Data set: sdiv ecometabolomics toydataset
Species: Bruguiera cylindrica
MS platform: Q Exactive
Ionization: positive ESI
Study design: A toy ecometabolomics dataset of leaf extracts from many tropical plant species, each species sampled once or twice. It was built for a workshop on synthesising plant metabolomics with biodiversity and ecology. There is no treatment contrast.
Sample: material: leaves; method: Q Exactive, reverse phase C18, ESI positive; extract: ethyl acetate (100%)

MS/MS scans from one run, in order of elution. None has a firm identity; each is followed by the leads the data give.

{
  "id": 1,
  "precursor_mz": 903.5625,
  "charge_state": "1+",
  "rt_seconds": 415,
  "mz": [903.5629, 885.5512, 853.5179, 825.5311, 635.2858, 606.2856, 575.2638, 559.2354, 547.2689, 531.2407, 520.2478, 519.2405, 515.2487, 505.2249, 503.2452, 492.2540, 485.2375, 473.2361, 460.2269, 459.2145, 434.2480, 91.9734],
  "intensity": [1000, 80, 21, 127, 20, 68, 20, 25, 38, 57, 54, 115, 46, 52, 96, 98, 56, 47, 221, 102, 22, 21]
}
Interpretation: Ion formula probably C55H75N4O7+.
Annotated peaks: 485.2375 C32H29N4O+ | 515.2487 C33H31N4O2+ | 547.2689 C33H39O7+ | 559.2354 C34H31N4O4+ | 606.2856 C38H40NO6+ | 635.2858 C37H39N4O6+ | 885.5512 C55H73N4O6+ | 903.5629 C55H75N4O7+ (precursor)

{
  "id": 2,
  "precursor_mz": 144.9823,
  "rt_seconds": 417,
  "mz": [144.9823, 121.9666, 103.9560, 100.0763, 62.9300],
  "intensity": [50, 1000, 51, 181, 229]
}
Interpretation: Reads as inorganic or metal-containing ion. A better scan would help confirm this.

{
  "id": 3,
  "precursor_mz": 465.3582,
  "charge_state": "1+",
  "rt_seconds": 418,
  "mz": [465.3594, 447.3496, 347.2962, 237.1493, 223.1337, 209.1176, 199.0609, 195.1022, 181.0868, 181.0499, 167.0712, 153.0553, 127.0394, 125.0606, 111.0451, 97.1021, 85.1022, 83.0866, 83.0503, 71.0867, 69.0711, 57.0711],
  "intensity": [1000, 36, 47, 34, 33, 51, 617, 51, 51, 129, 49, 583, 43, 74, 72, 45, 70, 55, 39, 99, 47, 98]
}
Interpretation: Ion formula probably C28H49O5+.
Annotated peaks: 57.0711 C4H9+ | 69.0711 C5H9+ | 71.0867 C5H11+ | 83.0503 C5H7O+ | 83.0866 C6H11+ | 85.1022 C6H13+ | 97.1021 C7H13+ | 111.0451 C6H7O2+ | 125.0606 C7H9O2+ | 127.0394 C6H7O3+ | 153.0553 C8H9O3+ | 167.0712 C9H11O3+ | 181.0499 C9H9O4+ | 181.0868 C10H13O3+ | 195.1022 C11H15O3+ | 199.0609 C9H11O5+ | 209.1176 C12H17O3+ | 223.1337 C13H19O3+ | 237.1493 C14H21O3+ | 347.2962 C23H39O2+ | 447.3496 C28H47O4+ | 465.3594 C28H49O5+ (precursor)

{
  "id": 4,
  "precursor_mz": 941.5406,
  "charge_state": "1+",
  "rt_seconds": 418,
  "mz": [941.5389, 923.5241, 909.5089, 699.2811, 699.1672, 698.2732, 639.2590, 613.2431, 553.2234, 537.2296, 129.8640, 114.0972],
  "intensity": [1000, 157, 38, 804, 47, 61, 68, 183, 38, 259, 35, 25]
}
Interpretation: Ion C55H74N4NaO8+, likely [M+Na]+ of C55H74N4O8; structure open. Another ion of the same compound would help confirm this.
Annotated peaks: 613.2431 C35H34N4NaO5+ | 639.2590 C37H36N4NaO5+ | 698.2732 C41H41NNaO8+ | 699.2811 C39H40N4NaO7+ | 941.5389 C55H74N4NaO8+ (precursor)

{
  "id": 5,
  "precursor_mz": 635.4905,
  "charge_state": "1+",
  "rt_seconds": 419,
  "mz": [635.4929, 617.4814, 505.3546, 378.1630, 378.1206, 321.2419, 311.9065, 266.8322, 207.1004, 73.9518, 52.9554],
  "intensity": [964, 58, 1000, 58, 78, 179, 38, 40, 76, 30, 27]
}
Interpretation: Tentative formulas, best first: C38H67O7+, score 0.79; C39H63N4O3+, score 0.13. Top candidate: [M+H]+ of C38H66O7. Under C38H67O7+: main product ions: 617.4814 C38H65O6+, 505.3546 C30H49O6+, 321.2419 C20H33O3+.

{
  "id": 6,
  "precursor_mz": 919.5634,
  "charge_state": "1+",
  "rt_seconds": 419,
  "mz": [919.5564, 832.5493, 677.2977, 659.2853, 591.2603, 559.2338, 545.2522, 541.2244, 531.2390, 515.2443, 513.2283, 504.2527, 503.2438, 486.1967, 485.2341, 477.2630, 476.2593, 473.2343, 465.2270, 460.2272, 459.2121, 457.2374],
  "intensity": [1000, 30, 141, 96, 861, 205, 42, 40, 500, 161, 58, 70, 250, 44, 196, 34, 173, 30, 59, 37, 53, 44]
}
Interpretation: Ion C55H75N4O8+, likely [M+H]+ of C55H74N4O8; structure open.
Annotated peaks: 476.2593 C33H34NO2+ | 486.1967 C35H24N3+ | 541.2244 C33H33O7+ | 677.2977 C39H41N4O7+ | 919.5564 C55H75N4O8+ (precursor)

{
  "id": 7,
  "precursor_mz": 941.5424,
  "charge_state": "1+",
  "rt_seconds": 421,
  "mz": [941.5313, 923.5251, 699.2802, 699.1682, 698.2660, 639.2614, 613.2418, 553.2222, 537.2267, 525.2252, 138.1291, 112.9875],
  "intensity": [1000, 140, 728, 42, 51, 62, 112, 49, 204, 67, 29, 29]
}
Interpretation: Ion C55H74N4NaO8+, likely [M+Na]+ of C55H74N4O8; structure open. Another ion of the same compound would help confirm this.
Annotated peaks: 138.1291 C9H16N+ | 639.2614 C37H36N4NaO5+ | 699.2802 C39H40N4NaO7+

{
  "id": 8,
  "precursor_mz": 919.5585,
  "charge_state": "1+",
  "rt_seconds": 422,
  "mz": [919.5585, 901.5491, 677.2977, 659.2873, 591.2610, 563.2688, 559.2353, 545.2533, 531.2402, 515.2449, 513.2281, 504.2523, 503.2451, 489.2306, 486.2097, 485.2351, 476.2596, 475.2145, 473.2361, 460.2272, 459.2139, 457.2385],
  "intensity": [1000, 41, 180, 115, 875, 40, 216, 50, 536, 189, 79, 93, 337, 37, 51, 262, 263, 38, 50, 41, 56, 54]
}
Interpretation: Ion C55H75N4O8+, likely [M+H]+ of C55H74N4O8; structure open.
Annotated peaks: 476.2596 C33H34NO2+ | 486.2097 C33H28NO3+ | 504.2523 C29H34N3O5+ | 545.2533 C33H37O7+ | 591.2610 C35H35N4O5+ | 659.2873 C41H41NO7+• | 677.2977 C39H41N4O7+ | 901.5491 C55H73N4O7+ | 919.5585 C55H75N4O8+ (precursor)

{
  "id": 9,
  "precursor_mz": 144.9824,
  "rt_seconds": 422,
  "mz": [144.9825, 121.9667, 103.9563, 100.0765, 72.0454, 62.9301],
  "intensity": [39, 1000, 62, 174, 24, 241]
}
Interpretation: Reads as inorganic or metal-containing ion. A better scan would help confirm this.

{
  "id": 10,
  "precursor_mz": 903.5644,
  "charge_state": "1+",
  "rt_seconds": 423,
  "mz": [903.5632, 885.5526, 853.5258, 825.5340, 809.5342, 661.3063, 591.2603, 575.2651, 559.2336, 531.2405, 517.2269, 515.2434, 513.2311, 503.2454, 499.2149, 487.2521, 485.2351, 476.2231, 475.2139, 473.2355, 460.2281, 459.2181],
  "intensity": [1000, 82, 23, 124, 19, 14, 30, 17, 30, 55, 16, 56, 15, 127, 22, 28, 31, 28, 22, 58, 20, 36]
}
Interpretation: Ion C55H75N4O7+, likely [M+H]+ of C55H74N4O7; structure open.
Ranked candidates for C55H74N4O7 [M+H]+: C=Cc1c(C)c2cc3nc(c4c5nc(cc6[nH]c(cc1[nH]2)c(C)c6CC)C(C)=C5C(=O)OC4(O)C(=O)OC)C(CCC(=O)OCC=C(C)CCCC(C)CCCC(C)CCCC(C)C)C3C 11% | other 89%
Annotated peaks: 460.2281 C32H30NO2+ | 476.2231 C32H30NO3+ | 591.2603 C35H35N4O5+ | 661.3063 C39H41N4O6+ | 809.5342 C52H73O7+ | 825.5340 C53H69N4O4+ | 853.5258 C54H69N4O5+ | 885.5526 C55H73N4O6+ | 903.5632 C55H75N4O7+ (precursor)

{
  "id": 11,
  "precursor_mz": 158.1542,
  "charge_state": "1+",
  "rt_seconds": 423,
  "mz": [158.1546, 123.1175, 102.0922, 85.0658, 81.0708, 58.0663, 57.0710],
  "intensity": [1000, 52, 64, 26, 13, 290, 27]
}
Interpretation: [M+H]+ of C9H19NO, probably 2,2,6,6-Tetramethyl-4-piperidinol, CC1(C)CC(O)CC(C)(C)N1.
Ranked candidates for C9H19NO [M+H]+: 2,2,6,6-Tetramethyl-4-piperidinol, CC1(C)CC(O)CC(C)(C)N1 77% | other 23%
Annotated peaks: 57.0710 C4H9+ | 58.0663 C3H8N+ | 81.0708 C6H9+ | 85.0658 C5H9O+ | 102.0922 C5H12NO+ | 123.1175 C9H15+ | 158.1546 C9H20NO+ (precursor)

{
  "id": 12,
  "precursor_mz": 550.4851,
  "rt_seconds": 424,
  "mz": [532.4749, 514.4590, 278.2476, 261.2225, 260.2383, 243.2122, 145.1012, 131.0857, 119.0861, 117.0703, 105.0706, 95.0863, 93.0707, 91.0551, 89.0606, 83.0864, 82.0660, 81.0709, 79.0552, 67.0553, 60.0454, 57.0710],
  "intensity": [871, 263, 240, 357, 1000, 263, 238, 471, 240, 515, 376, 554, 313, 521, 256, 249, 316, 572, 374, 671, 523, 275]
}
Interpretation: A weak lead: Cer 34:3;O3, C34H63NO4, [M+H]+.
Annotated peaks: 57.0710 C4H9+ | 60.0454 C2H6NO+ | 67.0553 C5H7+ | 79.0552 C6H7+ | 81.0709 C6H9+ | 82.0660 C5H8N+ | 83.0864 C6H11+ | 91.0551 C7H7+ | 93.0707 C7H9+ | 95.0863 C7H11+ | 105.0706 C8H9+ | 117.0703 C9H9+ | 119.0861 C9H11+ | 131.0857 C10H11+ | 145.1012 C11H13+ | 243.2122 C18H27+ | 260.2383 C18H30N+ | 261.2225 C18H29O+ | 278.2476 C18H32NO+ | 532.4749 C34H62NO3+

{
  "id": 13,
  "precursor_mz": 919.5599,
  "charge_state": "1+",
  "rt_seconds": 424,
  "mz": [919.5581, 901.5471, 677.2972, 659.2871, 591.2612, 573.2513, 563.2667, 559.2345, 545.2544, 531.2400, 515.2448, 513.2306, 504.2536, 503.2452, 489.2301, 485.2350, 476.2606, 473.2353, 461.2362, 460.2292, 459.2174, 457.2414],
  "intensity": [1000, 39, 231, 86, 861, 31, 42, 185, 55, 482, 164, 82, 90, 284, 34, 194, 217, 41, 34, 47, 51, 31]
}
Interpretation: Ion C55H75N4O8+, likely [M+H]+ of C55H74N4O8; structure open.
Annotated peaks: 460.2292 C32H30NO2+ | 476.2606 C33H34NO2+ | 591.2612 C35H35N4O5+ | 677.2972 C39H41N4O7+ | 901.5471 C55H73N4O7+ | 919.5581 C55H75N4O8+ (precursor)

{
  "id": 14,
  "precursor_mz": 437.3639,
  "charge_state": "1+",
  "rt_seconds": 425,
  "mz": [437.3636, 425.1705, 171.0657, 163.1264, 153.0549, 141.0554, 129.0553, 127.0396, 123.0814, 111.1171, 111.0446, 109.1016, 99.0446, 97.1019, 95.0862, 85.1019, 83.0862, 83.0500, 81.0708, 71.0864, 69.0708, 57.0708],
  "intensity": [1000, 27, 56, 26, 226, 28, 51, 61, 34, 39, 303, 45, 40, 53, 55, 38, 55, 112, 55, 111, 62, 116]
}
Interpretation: Ion formula probably C27H49O4+.
Annotated peaks: 57.0708 C4H9+ | 69.0708 C5H9+ | 71.0864 C5H11+ | 81.0708 C6H9+ | 83.0500 C5H7O+ | 83.0862 C6H11+ | 85.1019 C6H13+ | 95.0862 C7H11+ | 97.1019 C7H13+ | 99.0446 C5H7O2+ | 109.1016 C8H13+ | 111.0446 C6H7O2+ | 111.1171 C8H15+ | 123.0814 C8H11O+ | 127.0396 C6H7O3+ | 129.0553 C6H9O3+ | 141.0554 C7H9O3+ | 153.0549 C8H9O3+ | 171.0657 C8H11O4+ | 437.3636 C27H49O4+ (precursor)

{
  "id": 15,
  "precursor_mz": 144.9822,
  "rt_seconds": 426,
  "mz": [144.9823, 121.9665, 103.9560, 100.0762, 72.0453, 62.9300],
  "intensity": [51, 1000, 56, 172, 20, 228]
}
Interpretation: Reads as inorganic or metal-containing ion. A better scan would help confirm this.

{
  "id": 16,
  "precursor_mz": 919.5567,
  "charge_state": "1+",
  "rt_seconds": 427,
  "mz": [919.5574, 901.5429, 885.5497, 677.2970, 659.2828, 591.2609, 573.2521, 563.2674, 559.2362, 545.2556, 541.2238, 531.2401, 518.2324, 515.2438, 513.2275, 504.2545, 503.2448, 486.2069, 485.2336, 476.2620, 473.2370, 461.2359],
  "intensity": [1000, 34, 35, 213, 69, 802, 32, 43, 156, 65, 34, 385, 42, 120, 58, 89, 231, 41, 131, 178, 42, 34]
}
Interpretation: Ion C55H75N4O8+, likely [M+H]+ of C55H74N4O8; structure open.
Annotated peaks: 473.2370 C31H29N4O+ | 476.2620 C33H34NO2+ | 504.2545 C34H34NO3+ | 541.2238 C33H33O7+ | 591.2609 C35H35N4O5+ | 677.2970 C39H41N4O7+ | 919.5574 C55H75N4O8+ (precursor)

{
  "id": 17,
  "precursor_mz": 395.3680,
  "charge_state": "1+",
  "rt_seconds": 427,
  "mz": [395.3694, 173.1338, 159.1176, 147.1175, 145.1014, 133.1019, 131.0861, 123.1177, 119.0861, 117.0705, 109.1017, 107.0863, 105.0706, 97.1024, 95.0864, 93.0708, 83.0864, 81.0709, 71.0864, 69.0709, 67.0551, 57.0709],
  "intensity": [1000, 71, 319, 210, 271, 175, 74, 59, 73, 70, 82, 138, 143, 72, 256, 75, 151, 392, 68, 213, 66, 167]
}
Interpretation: Ion C29H47+, likely [M+H-2H2O]+ of C29H50O2; structure open. Likely class: Steroids and steroid derivatives.
Annotated peaks: 57.0709 C4H9+ | 67.0551 C5H7+ | 69.0709 C5H9+ | 71.0864 C5H11+ | 81.0709 C6H9+ | 83.0864 C6H11+ | 93.0708 C7H9+ | 95.0864 C7H11+ | 97.1024 C7H13+ | 105.0706 C8H9+ | 107.0863 C8H11+ | 109.1017 C8H13+ | 117.0705 C9H9+ | 119.0861 C9H11+ | 123.1177 C9H15+ | 131.0861 C10H11+ | 133.1019 C10H13+ | 145.1014 C11H13+ | 147.1175 C11H15+ | 159.1176 C12H15+ | 173.1338 C13H17+ | 395.3694 C29H47+ (precursor)

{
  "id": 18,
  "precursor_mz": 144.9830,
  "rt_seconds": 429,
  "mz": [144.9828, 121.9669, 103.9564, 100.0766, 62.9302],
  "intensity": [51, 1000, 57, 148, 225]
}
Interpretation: Reads as inorganic or metal-containing ion. A better scan would help confirm this.

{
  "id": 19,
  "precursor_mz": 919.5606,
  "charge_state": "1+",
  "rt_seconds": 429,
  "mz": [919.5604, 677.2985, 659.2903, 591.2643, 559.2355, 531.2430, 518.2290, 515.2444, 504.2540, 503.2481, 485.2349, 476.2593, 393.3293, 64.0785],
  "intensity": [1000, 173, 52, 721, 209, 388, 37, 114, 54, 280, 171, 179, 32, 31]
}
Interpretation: Ion C55H75N4O8+, likely [M+H]+ of C55H74N4O8; structure open.
Annotated peaks: 393.3293 C27H41N2+ | 476.2593 C33H34NO2+ | 518.2290 C29H32N3O6+ | 531.2430 C33H31N4O3+ | 591.2643 C35H35N4O5+ | 677.2985 C39H41N4O7+ | 919.5604 C55H75N4O8+ (precursor)

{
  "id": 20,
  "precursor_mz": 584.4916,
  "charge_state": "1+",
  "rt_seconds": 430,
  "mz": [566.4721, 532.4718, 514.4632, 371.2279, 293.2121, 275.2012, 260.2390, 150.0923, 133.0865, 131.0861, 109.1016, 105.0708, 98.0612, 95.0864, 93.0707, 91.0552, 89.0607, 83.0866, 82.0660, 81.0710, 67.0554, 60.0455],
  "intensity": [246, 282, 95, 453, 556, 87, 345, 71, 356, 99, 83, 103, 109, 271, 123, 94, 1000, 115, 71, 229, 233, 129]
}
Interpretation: Low-mass fragments fit 150.0923 C9H12NO+, 131.0861 C10H11+, 109.1016 C8H13+, 105.0708 C8H9+, 98.0612 C5H8NO+, 95.0864 C7H11+, 93.0707 C7H9+, 91.0552 C7H7+, 89.0607 C4H9O2+, 83.0866 C6H11+, 82.0660 C5H8N+, 81.0710 C6H9+, 67.0554 C5H7+, 60.0455 C2H6NO+. Possible markers: 89.0607 (polyethylene glycol unit).

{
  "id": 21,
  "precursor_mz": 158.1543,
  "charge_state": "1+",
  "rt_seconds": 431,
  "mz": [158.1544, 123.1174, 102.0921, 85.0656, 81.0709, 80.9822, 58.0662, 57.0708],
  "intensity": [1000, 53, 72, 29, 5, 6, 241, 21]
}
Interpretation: [M+H]+ of C9H19NO, probably 2,2,6,6-Tetramethyl-4-piperidinol, CC1(C)CC(O)CC(C)(C)N1.
Ranked candidates for C9H19NO [M+H]+: 2,2,6,6-Tetramethyl-4-piperidinol, CC1(C)CC(O)CC(C)(C)N1 77% | other 23%
Annotated peaks: 57.0708 C4H9+ | 58.0662 C3H8N+ | 85.0656 C5H9O+ | 102.0921 C5H12NO+ | 123.1174 C9H15+ | 158.1544 C9H20NO+ (precursor)

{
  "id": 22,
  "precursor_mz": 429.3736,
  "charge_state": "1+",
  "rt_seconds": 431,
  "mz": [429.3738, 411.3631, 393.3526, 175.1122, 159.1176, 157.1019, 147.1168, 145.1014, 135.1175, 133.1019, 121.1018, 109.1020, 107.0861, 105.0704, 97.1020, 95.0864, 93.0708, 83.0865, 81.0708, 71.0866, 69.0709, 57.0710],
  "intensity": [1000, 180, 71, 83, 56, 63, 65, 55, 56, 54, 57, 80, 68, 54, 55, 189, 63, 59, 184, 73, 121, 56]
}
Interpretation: [M+H]+ of C29H48O2; a weak lead is CCC(CCC(C)C1CCC2C3C(=O)C=C4CC(O)CCC4(C)C3CCC12C)C(C)C or something close to it. Likely class: Steroids and steroid derivatives.
Ranked candidates for C29H48O2 [M+H]+: CCC(CCC(C)C1CCC2C3C(=O)C=C4CC(O)CCC4(C)C3CCC12C)C(C)C 46% | Stigmastane-3,6-dione, CCC(CCC(C)C1CCC2C3CC(=O)C4CC(=O)CCC4(C)C3CCC12C)C(C)C 8% | CCC(CCC(C)C1CCC2C3C(C=O)=C4CC(O)CCC4(C)C3CCC12C)C(C)C 4% | CCC(CCC(C)C1CCC2C3C(=O)C(=O)C4CCCCC4(C)C3CCC12C)C(C)C 3% | other 39%
Annotated peaks: 57.0710 C4H9+ | 69.0709 C5H9+ | 71.0866 C5H11+ | 81.0708 C6H9+ | 83.0865 C6H11+ | 93.0708 C7H9+ | 95.0864 C7H11+ | 97.1020 C7H13+ | 105.0704 C8H9+ | 107.0861 C8H11+ | 109.1020 C8H13+ | 133.1019 C10H13+ | 135.1175 C10H15+ | 145.1014 C11H13+ | 147.1168 C11H15+ | 157.1019 C12H13+ | 159.1176 C12H15+ | 175.1122 C12H15O+ | 393.3526 C29H45+ | 411.3631 C29H47O+ | 429.3738 C29H49O2+ (precursor)
